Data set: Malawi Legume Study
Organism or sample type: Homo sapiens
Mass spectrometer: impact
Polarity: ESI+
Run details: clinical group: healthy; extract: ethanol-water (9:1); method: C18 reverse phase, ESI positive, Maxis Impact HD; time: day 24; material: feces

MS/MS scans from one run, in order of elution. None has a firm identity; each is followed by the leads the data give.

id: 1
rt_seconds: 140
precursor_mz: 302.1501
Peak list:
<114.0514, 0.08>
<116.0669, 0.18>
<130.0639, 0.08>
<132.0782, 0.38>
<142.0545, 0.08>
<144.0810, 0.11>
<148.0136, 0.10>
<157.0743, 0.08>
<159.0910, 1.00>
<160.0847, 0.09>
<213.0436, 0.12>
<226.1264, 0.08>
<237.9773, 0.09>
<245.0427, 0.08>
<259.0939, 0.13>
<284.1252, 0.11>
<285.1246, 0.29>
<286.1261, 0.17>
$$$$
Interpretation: [M+H]+ of C16H19N3O3; probably trp-pro, NC(Cc1c[nH]c2ccccc12)C(=O)N1CCCC1C(=O)O or a near isomer. Likely class: Carboxylic acids and derivatives.
Candidates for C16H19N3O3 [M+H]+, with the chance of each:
0.47 trp-pro, NC(Cc1c[nH]c2ccccc12)C(=O)N1CCCC1C(=O)O
0.04 NC(Cc1cc2ccccc2[nH]1)C(=O)N1CCCC1C(=O)O
0.49 none of these

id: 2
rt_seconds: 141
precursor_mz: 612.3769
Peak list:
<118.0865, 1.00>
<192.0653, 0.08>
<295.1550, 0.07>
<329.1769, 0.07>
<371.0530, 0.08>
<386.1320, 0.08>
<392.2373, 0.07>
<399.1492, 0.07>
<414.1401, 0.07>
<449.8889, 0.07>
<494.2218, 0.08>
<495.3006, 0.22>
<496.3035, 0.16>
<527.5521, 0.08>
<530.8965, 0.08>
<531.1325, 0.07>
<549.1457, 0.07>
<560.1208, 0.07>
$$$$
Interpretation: By mass alone: 118.0865 C5H12NO2+.

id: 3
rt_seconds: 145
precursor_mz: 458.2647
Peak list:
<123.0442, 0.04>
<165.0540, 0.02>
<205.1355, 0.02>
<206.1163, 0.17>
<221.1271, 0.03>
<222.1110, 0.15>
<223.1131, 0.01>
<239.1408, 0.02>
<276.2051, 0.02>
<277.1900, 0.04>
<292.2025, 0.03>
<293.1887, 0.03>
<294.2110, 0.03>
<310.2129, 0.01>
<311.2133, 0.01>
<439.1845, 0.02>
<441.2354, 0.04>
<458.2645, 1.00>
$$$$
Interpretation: Ion formula C25H36N3O5+; adduct and structure open. A better scan would help confirm this.

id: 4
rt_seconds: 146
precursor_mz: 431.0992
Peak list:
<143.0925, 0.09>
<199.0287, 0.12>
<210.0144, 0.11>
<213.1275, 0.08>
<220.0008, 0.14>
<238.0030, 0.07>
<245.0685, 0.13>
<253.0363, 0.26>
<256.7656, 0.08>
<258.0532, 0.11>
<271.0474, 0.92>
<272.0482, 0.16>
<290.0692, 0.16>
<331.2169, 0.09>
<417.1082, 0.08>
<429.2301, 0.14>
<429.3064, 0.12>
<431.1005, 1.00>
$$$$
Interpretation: By mass alone: 143.0925 C5H11N4O+.

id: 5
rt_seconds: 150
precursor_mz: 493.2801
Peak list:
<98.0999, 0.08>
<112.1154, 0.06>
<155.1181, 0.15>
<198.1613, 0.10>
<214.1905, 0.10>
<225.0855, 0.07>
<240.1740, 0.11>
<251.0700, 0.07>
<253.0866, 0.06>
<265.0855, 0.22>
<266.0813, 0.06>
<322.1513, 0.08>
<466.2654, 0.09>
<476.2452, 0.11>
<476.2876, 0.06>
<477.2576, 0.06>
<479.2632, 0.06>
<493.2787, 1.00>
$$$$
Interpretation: Ion formula C28H37N4O4+; adduct and structure open. A better scan would help confirm this.

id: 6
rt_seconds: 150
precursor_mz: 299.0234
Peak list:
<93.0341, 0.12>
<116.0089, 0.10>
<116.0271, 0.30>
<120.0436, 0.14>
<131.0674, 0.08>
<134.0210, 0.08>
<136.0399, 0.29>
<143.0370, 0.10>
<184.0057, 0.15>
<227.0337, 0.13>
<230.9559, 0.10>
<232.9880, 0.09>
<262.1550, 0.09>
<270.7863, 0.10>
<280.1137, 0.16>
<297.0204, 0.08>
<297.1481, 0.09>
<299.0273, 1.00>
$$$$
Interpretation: By mass alone: 93.0341 C6H5O+.

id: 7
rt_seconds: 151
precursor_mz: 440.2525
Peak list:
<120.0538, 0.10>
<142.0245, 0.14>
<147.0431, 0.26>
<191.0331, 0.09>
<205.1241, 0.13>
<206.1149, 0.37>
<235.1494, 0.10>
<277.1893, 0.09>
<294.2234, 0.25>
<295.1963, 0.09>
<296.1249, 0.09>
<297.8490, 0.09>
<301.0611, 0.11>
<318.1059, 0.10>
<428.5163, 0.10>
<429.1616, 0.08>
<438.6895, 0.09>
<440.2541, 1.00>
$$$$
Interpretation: Ion formula C25H34N3O4+; adduct and structure open. A better scan would help confirm this.

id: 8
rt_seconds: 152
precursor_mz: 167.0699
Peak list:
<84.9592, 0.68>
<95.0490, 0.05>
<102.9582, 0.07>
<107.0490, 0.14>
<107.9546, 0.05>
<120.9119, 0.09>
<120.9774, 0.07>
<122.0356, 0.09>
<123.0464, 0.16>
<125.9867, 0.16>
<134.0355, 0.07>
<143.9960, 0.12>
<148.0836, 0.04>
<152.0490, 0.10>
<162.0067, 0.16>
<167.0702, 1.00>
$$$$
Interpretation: Assigned ions: 107.0490 C7H7O+, 95.0490 C6H7O+. Likely formula C9H10O3 ([M+H]+, ion C9H11O3+). Much of the strong signal is not assigned to this ion.

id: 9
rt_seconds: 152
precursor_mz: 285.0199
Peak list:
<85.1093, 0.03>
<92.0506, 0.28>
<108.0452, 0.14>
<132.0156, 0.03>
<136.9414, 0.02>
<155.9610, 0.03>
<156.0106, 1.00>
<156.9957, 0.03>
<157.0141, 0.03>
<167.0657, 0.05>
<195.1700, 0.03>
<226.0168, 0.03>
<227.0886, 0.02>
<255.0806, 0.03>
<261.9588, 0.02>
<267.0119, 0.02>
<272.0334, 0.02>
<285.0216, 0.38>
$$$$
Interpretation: Tentatively Sulfaclozine, Nc1ccc(S(=O)(=O)Nc2cncc(Cl)n2)cc1 (C10H9ClN4O2S, [M+H]+). Likely class: Benzene and substituted derivatives. A better scan would help confirm this.
Candidates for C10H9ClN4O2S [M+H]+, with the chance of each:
0.52 Sulfaclozine, Nc1ccc(S(=O)(=O)Nc2cncc(Cl)n2)cc1
0.34 Sulfachloropyridazine, Nc1ccc(S(=O)(=O)Nc2ccc(Cl)nn2)cc1
0.14 none of these

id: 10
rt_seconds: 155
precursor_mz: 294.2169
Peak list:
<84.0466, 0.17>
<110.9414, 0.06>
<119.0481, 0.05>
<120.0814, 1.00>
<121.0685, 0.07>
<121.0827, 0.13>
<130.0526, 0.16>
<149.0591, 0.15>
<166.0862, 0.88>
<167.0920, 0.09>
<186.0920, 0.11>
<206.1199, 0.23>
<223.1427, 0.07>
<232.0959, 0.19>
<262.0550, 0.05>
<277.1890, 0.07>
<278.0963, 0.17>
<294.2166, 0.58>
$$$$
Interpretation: Likely formula C16H27N3O2 ([M+H]+, ion C16H28N3O2+). A better scan would help confirm this.

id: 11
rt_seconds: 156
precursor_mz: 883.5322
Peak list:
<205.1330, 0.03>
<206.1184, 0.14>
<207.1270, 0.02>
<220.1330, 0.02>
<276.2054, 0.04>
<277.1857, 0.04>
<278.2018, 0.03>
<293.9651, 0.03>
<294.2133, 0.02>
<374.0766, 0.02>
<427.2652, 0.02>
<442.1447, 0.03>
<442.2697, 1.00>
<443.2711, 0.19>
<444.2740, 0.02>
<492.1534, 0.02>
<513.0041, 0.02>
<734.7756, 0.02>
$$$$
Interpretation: Best ion formula, uncertain: C50H71N6O8+. A better scan would help confirm this.

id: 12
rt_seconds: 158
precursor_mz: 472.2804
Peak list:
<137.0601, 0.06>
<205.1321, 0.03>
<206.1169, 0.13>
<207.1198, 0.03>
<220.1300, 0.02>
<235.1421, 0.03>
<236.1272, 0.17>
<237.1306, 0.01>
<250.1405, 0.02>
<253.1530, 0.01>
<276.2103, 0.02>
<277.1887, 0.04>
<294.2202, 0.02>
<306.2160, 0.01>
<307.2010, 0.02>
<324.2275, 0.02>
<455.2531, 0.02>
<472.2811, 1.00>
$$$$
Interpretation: Best ion formula, uncertain: C26H38N3O5+.
Candidates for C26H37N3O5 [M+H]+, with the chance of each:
0.07 COc1cc(CCC(=O)NCCCN(CCCCN)C(=O)CCc2ccc(O)cc2)ccc1O (in silico)
0.03 COc1cc(CCC(=O)NCCCCNCCCNC(=O)CCc2ccc(O)cc2)ccc1O (in silico)
0.90 none of these

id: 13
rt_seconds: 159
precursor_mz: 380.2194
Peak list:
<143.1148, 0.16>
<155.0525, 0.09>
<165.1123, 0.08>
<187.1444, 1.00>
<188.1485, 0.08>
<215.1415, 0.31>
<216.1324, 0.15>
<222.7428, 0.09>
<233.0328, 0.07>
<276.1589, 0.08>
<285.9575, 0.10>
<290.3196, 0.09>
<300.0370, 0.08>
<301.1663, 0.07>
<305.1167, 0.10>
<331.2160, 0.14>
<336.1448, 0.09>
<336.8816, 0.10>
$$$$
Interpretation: Likely formula C19H29N3O5 ([M+H]+, ion C19H30N3O5+). A better scan would help confirm this.
Candidates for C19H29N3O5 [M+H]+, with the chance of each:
0.14 Thr-Ile-Phe, CCC(C)C(NC(=O)C(N)C(C)O)C(=O)NC(Cc1ccccc1)C(=O)O
0.06 Thr-Leu-Phe, CC(C)CC(NC(=O)C(N)C(C)O)C(=O)NC(Cc1ccccc1)C(=O)O
0.03 Ile-Thr-Phe, CCC(C)C(N)C(=O)NC(C(=O)NC(Cc1ccccc1)C(=O)O)C(C)O
0.77 none of these

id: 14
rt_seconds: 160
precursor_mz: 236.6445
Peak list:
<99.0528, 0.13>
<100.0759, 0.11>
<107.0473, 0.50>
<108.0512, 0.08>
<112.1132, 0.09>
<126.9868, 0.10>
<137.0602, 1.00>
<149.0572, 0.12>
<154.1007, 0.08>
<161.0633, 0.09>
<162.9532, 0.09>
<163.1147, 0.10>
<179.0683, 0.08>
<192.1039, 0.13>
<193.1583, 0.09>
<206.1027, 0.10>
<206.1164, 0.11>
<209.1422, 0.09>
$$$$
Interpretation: Not annotated.

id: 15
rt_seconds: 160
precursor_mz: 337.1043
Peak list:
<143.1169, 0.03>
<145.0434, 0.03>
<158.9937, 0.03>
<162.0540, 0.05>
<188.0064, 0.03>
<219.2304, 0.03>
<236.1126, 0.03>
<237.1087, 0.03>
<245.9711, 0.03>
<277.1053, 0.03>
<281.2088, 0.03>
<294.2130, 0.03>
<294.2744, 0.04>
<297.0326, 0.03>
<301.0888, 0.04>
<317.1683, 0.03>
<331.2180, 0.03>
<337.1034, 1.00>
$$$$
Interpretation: Best ion formula, uncertain: C18H18NaO5+. This ion alone may not settle the call.
